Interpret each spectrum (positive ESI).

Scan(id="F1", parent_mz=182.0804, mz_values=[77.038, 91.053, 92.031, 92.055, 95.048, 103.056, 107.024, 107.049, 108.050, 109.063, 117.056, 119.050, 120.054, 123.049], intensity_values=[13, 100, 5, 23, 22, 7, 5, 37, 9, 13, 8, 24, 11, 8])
Tentative composition C9H12NO3+. May be an in-source fragment. RT 98 s.

Scan(id="F2", parent_mz=457.1112, mz_values=[173.072, 185.107, 198.068, 210.089, 212.120, 214.093, 216.076, 243.087, 341.123, 359.134, 360.137, 396.091, 414.100, 439.099], intensity_values=[7, 8, 8, 7, 7, 9, 14, 100, 13, 36, 12, 8, 17, 20], assignment=["", "C12H13N2+", "", "C7H17NO4P+", "", "", "C11H10N3O2+", "C12H11N4O2+ (piece *n1c2nc(=O)nc(O)c-2nc2cc(C)c(C)cc21)", "", "C17H19N4O5+ (piece *CC(O)C(O)C(O)Cn1c2nc(=O)nc(O)c-2nc2cc(C)c(C)cc21)", "", "", "", "C17H20N4O8P+"])
[M+H]+ of C17H21N4O9P, probably flavin mononucleotide, Cc1cc2nc3c(O)nc(=O)nc-3n(CC(O)C(O)C(O)COP(=O)(O)O)c2cc1C. Likely class: Pteridines and derivatives. (p = 0.79). RT 178 s.
Chance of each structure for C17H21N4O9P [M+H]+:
- flavin mononucleotide, Cc1cc2nc3c(O)nc(=O)nc-3n(CC(O)C(O)C(O)COP(=O)(O)O)c2cc1C 0.79
- Cc1cc2nc3c(=O)[nH]c(=O)nc-3n(CC(O)C(O)C(CO)OP(=O)(O)O)c2cc1C 0.08
- Cc1ccc2c(nc3c(=O)[nH]c(=O)nc-3n2CC(O)C(O)C(O)COP(=O)(O)O)c1C 0.04
- Cc1cc2nc3c(=O)[nH]c(=O)nc-3n(CC(O)C(OP(=O)(O)O)C(O)CO)c2cc1C 0.04
- something else 0.05

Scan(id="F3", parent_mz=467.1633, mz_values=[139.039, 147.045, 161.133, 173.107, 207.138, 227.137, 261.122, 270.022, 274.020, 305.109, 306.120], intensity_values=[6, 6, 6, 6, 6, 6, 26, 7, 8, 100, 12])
Mass differences fit C6H10O5 to 305.109. By mass alone: 173.107 C11H13N2+, 139.039 C7H7O3+. RT 187 s.

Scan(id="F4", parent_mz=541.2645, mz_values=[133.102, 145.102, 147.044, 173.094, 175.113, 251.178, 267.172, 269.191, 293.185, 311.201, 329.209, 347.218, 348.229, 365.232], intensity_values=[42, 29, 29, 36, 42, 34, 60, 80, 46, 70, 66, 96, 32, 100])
Ion formula C27H41O11+; adduct and structure open. RT 198 s.

Scan(id="F5", parent_mz=497.1335, mz_values=[130.049, 131.051, 142.032, 148.038, 162.022, 170.023, 172.060, 179.046, 179.084, 189.032, 197.084, 229.067, 247.075, 275.067], intensity_values=[100, 9, 14, 56, 8, 11, 22, 11, 7, 14, 17, 14, 27, 20], assignment=["C5H8NO3+", "", "C6H8NOS+", "C8H6NO2+", "C5H8NO3S+", "", "C7H10NO4+", "C8H7N2O3+", "C6H15N2O2S+", "", "C7H17O4S+", "", "", "C13H11N2O5+"])
Ion C20H25N4O9S+, likely [M+H]+ of C20H24N4O9S; structure open. Likely class: Carboxylic acids and derivatives. (p = 0.78). RT 199 s.
Chance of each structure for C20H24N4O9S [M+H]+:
- CC(=O)NC(CCC(=O)NC(CSC(=O)c1ccccc1NC=O)C(=O)NCC(=O)O)C(=O)O (in silico) 0.10
- something else 0.90

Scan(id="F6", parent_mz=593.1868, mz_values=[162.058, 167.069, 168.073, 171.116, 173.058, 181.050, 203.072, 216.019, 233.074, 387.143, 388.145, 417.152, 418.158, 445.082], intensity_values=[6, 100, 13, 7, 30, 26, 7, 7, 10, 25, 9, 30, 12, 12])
Mass differences fit C6H8O6 to 417.152. By mass alone: 171.116 C13H15+. RT 204 s.

Scan(id="F7", parent_mz=423.1980, mz_values=[84.081, 95.085, 123.080, 126.092, 129.101, 130.083, 171.080, 187.080, 188.088, 189.122, 206.153, 235.081, 254.156, 255.153], intensity_values=[47, 31, 100, 9, 31, 13, 16, 57, 8, 39, 22, 39, 24, 7], assignment=["C5H10N+", "C7H11+", "C8H11O+", "", "C6H13N2O+", "", "C12H11O+", "", "", "C8H17N2O3+", "C13H20NO+", "C10H19O2S2+", "C14H24NOS+", "C13H23N2OS+"])
Ion C18H35N2O5S2+, likely [M+H]+ of C18H34N2O5S2; structure open. Likely class: Carboxylic acids and derivatives. (p = 0.77). RT 206 s.

Scan(id="F8", parent_mz=496.2726, mz_values=[126.021, 157.100, 159.115, 185.130, 199.146, 208.062, 209.131, 211.148, 213.161, 227.141, 319.241, 335.236, 337.249, 462.261], intensity_values=[100, 18, 21, 20, 21, 77, 26, 18, 29, 29, 16, 29, 38, 17], assignment=["C2H8NO3S+", "C12H13+", "", "", "", "C7H14NO4S+", "C16H17+", "C16H19+", "", "", "C24H31+", "C24H31O+", "", ""])
Ion C26H42NO6S+, likely [M+H-H2O]+ of C26H43NO7S; structure open. Likely class: Steroids and steroid derivatives. (p = 0.77). RT 215 s.
Chance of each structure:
- CC(CCC(=O)NCCS(=O)(=O)O)C1CCC2C3=CCC4CC(O)CCC4(C)C3=CC(O)C21C as [M+H]+ (in silico) 0.10
- CC(CCC(=O)NCCS(=O)(=O)O)C1CCC2C3C(O)CC4CC(=O)CCC4(C)C3CC(O)C12C as [M+H-H2O]+ 0.09
- something else 0.81

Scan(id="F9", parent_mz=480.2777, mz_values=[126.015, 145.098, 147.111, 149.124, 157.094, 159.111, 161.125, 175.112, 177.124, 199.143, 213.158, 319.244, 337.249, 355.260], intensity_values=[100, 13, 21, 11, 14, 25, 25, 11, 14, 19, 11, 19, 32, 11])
Ion formula C26H42NO5S+; adduct and structure open. Some main peaks are unassigned, so the spectrum may be mixed. RT 216 s.

Scan(id="F10", parent_mz=166.0861, mz_values=[77.041, 78.042, 79.049, 80.049, 91.054, 92.055, 94.069, 102.045, 103.053, 103.110, 104.056, 119.042, 120.080], intensity_values=[8, 6, 10, 6, 12, 6, 7, 7, 100, 5, 20, 5, 24], assignment=["", "", "", "C5H6N+", "C7H7+", "", "", "", "C8H7+", "", "", "", "C8H10N+"])
Tentative composition C9H12NO2+. May be an in-source fragment. (p = 0.58). RT 220 s.

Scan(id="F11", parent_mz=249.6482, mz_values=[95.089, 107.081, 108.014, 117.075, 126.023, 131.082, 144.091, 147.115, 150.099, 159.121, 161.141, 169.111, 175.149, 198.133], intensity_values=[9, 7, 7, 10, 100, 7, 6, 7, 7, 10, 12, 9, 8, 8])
Not annotated. RT 221 s.

Scan(id="F12", parent_mz=572.3248, mz_values=[116.070, 126.021, 133.096, 139.074, 159.119, 199.149, 236.061, 295.242, 319.246, 337.255, 365.286, 411.292, 462.268, 500.283], intensity_values=[41, 100, 69, 26, 34, 36, 67, 27, 63, 62, 33, 42, 73, 51], assignment=["C5H10NO2+", "C2H8NO3S+", "", "", "C9H19S+", "", "", "C22H31+", "", "C21H37OS+", "C23H41OS+", "C24H43O3S+", "C26H40NO4S+", "C29H42NO4S+"])
Tentative composition C29H50NO8S+. Likely class: Steroids and steroid derivatives. (p = 0.89). RT 238 s.

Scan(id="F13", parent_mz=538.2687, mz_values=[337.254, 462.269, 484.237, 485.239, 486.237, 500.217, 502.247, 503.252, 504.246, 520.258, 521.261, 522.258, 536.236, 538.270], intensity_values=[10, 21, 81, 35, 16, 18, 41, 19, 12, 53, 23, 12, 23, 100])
Mass differences fit H2O to 520.258, 2 H2O to 502.247, 3 H2O to 484.237. RT 247 s.

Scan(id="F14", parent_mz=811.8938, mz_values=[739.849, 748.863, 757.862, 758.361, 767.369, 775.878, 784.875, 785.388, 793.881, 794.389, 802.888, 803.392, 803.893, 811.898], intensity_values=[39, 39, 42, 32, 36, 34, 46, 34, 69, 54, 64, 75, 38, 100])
Mass differences fit H2O to 793.881, 3 H2O to 757.862. RT 250 s.

Scan(id="F15", parent_mz=1046.5878, mz_values=[462.263, 463.260, 480.275, 481.283, 498.285, 499.285, 500.292, 516.295, 517.306, 518.295, 533.323, 1031.576, 1032.596, 1033.591], intensity_values=[47, 14, 53, 15, 95, 18, 13, 100, 43, 12, 11, 82, 31, 31], assignment=["C29H36NO4+", "C33H35O2+", "C29H38NO5+", "C29H39NO5+•", "C29H40NO6+", "", "", "C29H42NO7+", "C37H41O2+", "C25H44NO10+", "", "", "", ""])
Tentative composition C52H88NO20+. (p = 0.56). RT 266 s.

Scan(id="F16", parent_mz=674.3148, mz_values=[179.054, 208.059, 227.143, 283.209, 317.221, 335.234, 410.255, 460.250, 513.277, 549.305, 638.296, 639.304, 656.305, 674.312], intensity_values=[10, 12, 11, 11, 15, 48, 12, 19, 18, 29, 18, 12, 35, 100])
Mass differences fit H2O to 656.305. RT 271 s.

Scan(id="F17", parent_mz=462.2669, mz_values=[126.021, 143.085, 145.101, 157.100, 159.116, 185.134, 199.149, 208.063, 209.129, 213.163, 227.143, 227.179, 337.252, 462.265], intensity_values=[100, 27, 32, 36, 33, 50, 53, 49, 44, 42, 59, 34, 43, 27], assignment=["C2H8NO3S+", "C11H11+", "C11H13+", "C12H13+", "C12H15+", "", "", "C7H14NO4S+", "", "C16H21+", "C16H19O+", "C17H23+", "C24H33O+", "precursor"])
Tentative composition C26H40NO4S+. (p = 0.64). RT 272 s.

Scan(id="F18", parent_mz=1013.5782, mz_values=[337.253, 462.183, 462.270, 463.273, 464.273, 480.280, 481.279, 482.280, 498.289, 499.290, 500.284, 516.301, 517.302], intensity_values=[9, 5, 100, 36, 10, 98, 17, 7, 70, 21, 8, 35, 11], assignment=["C24H33O+", "", "", "", "", "", "", "", "", "", "", "", ""])
Tentative composition C52H89N2O13S2+. Another ion of the same compound would help confirm this. (p = 0.81). RT 274 s.

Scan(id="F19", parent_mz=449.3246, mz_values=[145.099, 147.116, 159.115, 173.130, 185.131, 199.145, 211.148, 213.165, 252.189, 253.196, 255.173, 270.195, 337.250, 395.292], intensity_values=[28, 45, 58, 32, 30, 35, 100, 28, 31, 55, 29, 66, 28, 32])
Ion formula C27H45O5+; adduct and structure open. RT 279 s.

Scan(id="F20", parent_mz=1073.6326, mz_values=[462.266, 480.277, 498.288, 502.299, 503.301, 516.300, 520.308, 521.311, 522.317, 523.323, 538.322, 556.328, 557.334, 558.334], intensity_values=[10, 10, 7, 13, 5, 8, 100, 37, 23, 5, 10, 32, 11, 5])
Tentative composition C50H97N4O16S2+. Another ion of the same compound would help confirm this. Some main peaks are unassigned, so the spectrum may be mixed. RT 283 s.

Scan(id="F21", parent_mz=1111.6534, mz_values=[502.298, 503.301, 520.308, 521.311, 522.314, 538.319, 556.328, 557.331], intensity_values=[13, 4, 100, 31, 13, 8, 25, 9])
Tentative composition C58H99N2O14S2+. Some main peaks are unassigned, so the spectrum may be mixed. RT 283 s.

Scan(id="F22", parent_mz=522.3242, mz_values=[126.022, 145.102, 147.117, 159.117, 161.132, 175.149, 199.149, 213.164, 241.193, 253.195, 255.208, 379.301, 397.309, 504.316], intensity_values=[92, 41, 44, 80, 83, 48, 45, 45, 46, 62, 45, 95, 54, 100], assignment=["C2H8NO3S+", "C11H13+", "C11H15+", "C12H15+", "C12H17+", "", "", "C16H21+", "C18H25+", "C19H25+", "", "C24H43OS+", "C27H41O2+", ""])
Ion formula C29H48NO5S+; adduct and structure open. Likely class: Steroids and steroid derivatives. (p = 0.97). RT 285 s.

Scan(id="F23", parent_mz=327.2274, mz_values=[79.051, 81.068, 86.096, 95.085, 115.992, 116.025, 116.071, 116.127, 117.074, 184.166, 185.175, 282.023], intensity_values=[5, 9, 35, 5, 5, 5, 100, 5, 11, 7, 6, 5], assignment=["", "", "C5H12N+", "C7H11+", "", "", "C5H10NO2+", "", "", "", "", ""])
Tentative composition C17H31N2O4+. (p = 0.86). RT 288 s.

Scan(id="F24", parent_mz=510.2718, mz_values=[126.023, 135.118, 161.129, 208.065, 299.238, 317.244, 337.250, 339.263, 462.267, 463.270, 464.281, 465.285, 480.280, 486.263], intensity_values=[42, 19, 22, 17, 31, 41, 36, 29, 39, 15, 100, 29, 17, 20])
Mass differences fit CH4S to 462.267. RT 297 s.

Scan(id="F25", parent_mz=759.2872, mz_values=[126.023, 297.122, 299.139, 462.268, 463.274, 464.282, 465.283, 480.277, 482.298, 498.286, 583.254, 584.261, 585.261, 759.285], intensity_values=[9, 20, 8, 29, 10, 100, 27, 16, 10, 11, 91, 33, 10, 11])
Mass differences fit C6H8O6 to 583.254. Candidate ion formulas, none certain: C42H44N2NaO10+, score 0.36; C39H43N4O12+, score 0.18. RT 303 s.

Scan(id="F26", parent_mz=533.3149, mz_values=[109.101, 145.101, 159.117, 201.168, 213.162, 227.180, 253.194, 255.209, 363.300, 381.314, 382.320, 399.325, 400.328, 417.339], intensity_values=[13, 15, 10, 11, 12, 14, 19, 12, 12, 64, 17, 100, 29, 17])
Ion formula C27H49O8S+; adduct and structure open. This scan alone may not settle the call. RT 304 s.

Scan(id="F27", parent_mz=563.3359, mz_values=[85.027, 95.085, 107.080, 121.098, 126.022, 135.111, 144.101, 145.107, 277.217, 278.218, 437.338, 438.320, 439.322, 563.335], intensity_values=[27, 15, 18, 13, 72, 16, 26, 15, 38, 22, 14, 100, 21, 66], assignment=["C4H5O2+", "C7H11+", "C3H11N2O2+", "", "C2H8NO3S+", "", "C7H14NO2+", "", "C18H29O2+", "", "", "C25H44NO5+", "", "precursor"])
Tentative composition C27H51N2O8S+. This scan alone may not settle the call. (p = 0.70). RT 306 s.
Chance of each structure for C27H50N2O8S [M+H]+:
- C[N+](C)(C)CC(CC(=O)[O-])OC(=O)CCCCCCCC=CCCCCCCCC(=O)NCCS(=O)(=O)O (in silico) 0.11
- something else 0.89

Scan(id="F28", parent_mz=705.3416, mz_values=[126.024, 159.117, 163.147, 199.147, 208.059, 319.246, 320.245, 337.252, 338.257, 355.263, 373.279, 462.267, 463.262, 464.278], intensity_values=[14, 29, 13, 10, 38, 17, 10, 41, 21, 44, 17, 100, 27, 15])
By mass alone: 163.147 C12H19+. RT 309 s.

Scan(id="F29", parent_mz=447.3099, mz_values=[145.102, 159.117, 169.102, 185.133, 197.130, 199.147, 211.147, 251.177, 252.187, 253.196, 269.187, 270.198, 271.203, 395.295], intensity_values=[23, 25, 24, 27, 25, 22, 100, 24, 24, 68, 22, 61, 45, 31], assignment=["", "", "", "", "", "C15H19+", "C16H19+", "", "C19H24+•", "C19H25+", "", "C19H26O+•", "", ""])
Tentative composition C27H43O5+. (p = 0.89). RT 314 s.

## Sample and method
Source: Mus musculus
MS platform: maXis
Study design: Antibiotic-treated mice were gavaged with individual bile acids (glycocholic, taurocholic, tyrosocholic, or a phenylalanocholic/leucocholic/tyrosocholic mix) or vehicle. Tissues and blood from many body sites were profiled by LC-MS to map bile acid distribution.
Extract: methanol-water (7:3)
Background: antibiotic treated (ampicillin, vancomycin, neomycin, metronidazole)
Health: healthy
Material: gall bladder
Treatment: vehicle gavage
Method: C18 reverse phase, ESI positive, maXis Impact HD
Project: Antibiotic Mice All Tissue
MassIVE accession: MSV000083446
